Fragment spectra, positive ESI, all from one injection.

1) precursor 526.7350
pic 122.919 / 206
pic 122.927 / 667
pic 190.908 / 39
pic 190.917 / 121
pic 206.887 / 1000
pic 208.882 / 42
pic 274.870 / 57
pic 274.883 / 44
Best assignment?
Likely inorganic or metal-containing ion. It comes off at 0.4 min.

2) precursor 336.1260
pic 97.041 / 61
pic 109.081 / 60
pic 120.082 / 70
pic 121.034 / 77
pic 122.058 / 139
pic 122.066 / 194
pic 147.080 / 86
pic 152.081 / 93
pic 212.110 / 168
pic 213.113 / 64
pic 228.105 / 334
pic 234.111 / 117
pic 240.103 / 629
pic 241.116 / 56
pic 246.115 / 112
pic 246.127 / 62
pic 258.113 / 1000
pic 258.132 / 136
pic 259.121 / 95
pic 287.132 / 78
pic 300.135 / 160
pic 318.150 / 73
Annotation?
Tentative composition C17H22NO4S+. It comes off at 0.8 min.
Peak assignments: 120.082 = C8H10N+; 147.080 = C10H11O+; 212.110 = C11H18NOS+; 228.105 = C11H18NO2S+; 234.111 = C13H16NO3+; 258.113 = C15H16NO3+ (loss of C2H6OS); 258.132 = C16H20NS+ (loss of CH2O4)
Structure candidates for C17H21NO4S [M+H]+, most likely first: Cc1ccc(C(O)=C2C(=O)CCCC2=O)c(C)c1N=S(C)(C)=O, p=13%; something else, p=87%

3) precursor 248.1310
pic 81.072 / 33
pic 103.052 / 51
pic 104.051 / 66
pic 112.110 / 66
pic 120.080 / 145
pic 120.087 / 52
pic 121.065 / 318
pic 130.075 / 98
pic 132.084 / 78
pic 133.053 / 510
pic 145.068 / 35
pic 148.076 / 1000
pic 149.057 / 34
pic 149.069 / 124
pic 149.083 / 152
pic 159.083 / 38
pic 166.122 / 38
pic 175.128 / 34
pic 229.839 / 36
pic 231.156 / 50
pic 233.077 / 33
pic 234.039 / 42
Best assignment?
Tentative composition C14H18NO3+. It comes off at 3.8 min.
Peak assignments: 104.051 = C7H6N+; 120.080 = C8H10N+; 121.065 = C8H9O+; 148.076 = C9H10NO+

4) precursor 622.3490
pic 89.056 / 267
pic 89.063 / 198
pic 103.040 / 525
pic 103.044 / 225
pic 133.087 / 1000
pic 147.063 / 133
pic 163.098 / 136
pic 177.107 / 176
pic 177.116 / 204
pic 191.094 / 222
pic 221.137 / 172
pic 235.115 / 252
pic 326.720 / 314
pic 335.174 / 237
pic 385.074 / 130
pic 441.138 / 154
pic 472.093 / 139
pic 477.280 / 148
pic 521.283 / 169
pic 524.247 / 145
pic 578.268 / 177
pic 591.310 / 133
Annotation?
Tentative composition C29H52NO13+. This scan alone may not settle the call. It comes off at 4.5 min.
Peak assignments: 103.040 = C4H7O3+; 133.087 = C6H13O3+; 221.137 = C10H21O5+; 235.115 = C10H19O6+; 477.280 = C27H41O7+; 524.247 = C26H38NO10+ (loss of C3H14O3)

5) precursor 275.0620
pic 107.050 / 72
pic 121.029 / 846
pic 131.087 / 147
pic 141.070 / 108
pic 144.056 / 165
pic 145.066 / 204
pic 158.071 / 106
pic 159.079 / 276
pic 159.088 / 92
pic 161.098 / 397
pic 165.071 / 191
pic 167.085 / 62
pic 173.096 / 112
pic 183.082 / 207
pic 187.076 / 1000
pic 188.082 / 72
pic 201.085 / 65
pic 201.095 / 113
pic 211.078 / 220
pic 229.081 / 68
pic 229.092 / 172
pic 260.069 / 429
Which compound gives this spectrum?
Reads as calcium adduct ion (CaC13H15O4+). It comes off at 4.6 min.

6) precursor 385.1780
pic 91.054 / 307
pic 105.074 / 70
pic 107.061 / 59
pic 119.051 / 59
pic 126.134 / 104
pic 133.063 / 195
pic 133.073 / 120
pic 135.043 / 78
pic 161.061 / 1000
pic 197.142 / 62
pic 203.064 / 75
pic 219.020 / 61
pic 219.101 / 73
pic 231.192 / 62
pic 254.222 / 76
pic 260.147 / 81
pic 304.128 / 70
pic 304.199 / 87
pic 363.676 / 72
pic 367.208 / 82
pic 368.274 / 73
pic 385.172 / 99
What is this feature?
Tentative composition C21H25N2O5+. It comes off at 4.8 min.
Peak assignments: 91.054 = C7H7+; 107.061 = C6H7N2+; 119.051 = C8H7O+; 133.063 = C9H9O+; 135.043 = C8H7O2+; 161.061 = C10H9O2+; 219.101 = C13H15O3+; 385.172 = C21H25N2O5+ precursor

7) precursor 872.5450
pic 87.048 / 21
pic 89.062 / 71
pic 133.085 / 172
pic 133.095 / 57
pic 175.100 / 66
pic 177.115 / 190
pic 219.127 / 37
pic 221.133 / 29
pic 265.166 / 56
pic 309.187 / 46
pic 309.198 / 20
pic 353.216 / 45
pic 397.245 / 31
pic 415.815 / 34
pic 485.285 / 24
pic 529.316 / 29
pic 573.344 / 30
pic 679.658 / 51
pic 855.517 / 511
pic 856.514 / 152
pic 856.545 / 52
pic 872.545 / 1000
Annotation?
Tentative composition C38H82NO20+. It comes off at 5.2 min.
Peak assignments: 133.085 = C6H13O3+; 221.133 = C17H17+; 265.166 = C12H25O6+; 309.187 = C21H25O2+; 353.216 = C16H33O8+; 397.245 = C18H37O9+; 855.517 = C38H79O20+ (loss of NH3); 856.514 = C37H78NO20+ (loss of CH4); 872.545 = C38H82NO20+ precursor

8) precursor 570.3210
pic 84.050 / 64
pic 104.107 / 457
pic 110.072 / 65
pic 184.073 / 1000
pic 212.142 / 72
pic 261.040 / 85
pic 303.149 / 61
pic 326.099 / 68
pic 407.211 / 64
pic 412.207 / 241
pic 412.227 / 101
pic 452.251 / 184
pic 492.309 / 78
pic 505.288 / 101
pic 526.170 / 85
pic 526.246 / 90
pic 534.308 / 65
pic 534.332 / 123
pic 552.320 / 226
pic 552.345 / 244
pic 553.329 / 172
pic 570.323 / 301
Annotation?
Likely formula C29H48NO8P ([M+H]+, ion C29H49NO8P+). Class: Glycerophospholipids. This scan alone may not settle the call. It comes off at 5.3 min.
Peak assignments: 104.107 = C5H14NO+; 184.073 = C5H15NO4P+; 326.099 = C11H21NO8P+; 412.207 = C17H35NO8P+; 412.227 = C21H35NO5P+; 505.288 = C25H46O8P+ (loss of C4H3N); 570.323 = C29H49NO8P+ precursor

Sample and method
Source given for the study: cover crops
Preparation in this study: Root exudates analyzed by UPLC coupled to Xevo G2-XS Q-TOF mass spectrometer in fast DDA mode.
Material: root exudate
Title: CoverCrop RootExudates LCMS/MS DDA
